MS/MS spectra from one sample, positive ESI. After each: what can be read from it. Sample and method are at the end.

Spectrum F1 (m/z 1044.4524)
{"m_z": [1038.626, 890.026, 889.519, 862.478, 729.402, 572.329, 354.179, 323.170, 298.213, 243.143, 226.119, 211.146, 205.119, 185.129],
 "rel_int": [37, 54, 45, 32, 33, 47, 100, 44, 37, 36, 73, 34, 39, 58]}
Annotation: Formula: undetermined. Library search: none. It comes off at 4.7 min.

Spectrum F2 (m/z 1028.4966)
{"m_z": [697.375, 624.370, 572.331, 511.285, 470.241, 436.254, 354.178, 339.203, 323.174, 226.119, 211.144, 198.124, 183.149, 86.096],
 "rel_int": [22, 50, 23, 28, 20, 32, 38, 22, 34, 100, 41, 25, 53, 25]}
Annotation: Fragments with one fitting formula: 86.096 C5H12N+. Commonly read as 86.096 (leucine or isoleucine immonium), though other structures fit. Formula: undetermined. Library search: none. It comes off at 5.2 min.

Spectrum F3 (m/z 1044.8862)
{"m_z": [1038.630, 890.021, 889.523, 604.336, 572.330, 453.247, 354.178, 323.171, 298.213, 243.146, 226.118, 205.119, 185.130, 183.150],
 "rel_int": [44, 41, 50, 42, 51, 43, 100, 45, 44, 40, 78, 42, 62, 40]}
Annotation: Formula: undetermined. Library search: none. It comes off at 4.7 min.

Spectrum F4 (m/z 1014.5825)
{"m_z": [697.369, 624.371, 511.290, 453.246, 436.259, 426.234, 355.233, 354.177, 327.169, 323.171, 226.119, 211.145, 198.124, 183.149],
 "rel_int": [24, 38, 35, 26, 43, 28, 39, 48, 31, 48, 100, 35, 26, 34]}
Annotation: Formula: undetermined. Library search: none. It comes off at 4.9 min.

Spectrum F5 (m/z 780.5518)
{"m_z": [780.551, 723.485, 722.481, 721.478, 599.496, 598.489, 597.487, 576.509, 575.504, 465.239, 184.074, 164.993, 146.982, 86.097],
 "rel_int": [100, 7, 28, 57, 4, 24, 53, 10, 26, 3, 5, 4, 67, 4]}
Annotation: A weak lead: PC 34:2, C42H80NO8P, [M+Na]+. (p = 0.61). It comes off at 8.0 min.
Peaks:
- 86.097 C5H12N+
- 146.982 C2H5NaO4P+
- 164.993 C2H7NaO5P+
- 465.239 C23H39NaO6P+
- 575.504 C37H67O4+
- 721.478 C39H71NaO8P+ (loss of C3H9N)
- 780.551 C42H80NNaO8P+ (precursor)

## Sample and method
Species: Homo sapiens
Instrument: maXis
Preparation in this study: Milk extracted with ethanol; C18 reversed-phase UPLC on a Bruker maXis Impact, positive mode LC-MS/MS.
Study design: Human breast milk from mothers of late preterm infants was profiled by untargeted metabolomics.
Run details: extract: ethanol; material: breast milk; method: C18 RP-UPLC, positive mode, Bruker maXis Impact; clinical group: healthy
Repository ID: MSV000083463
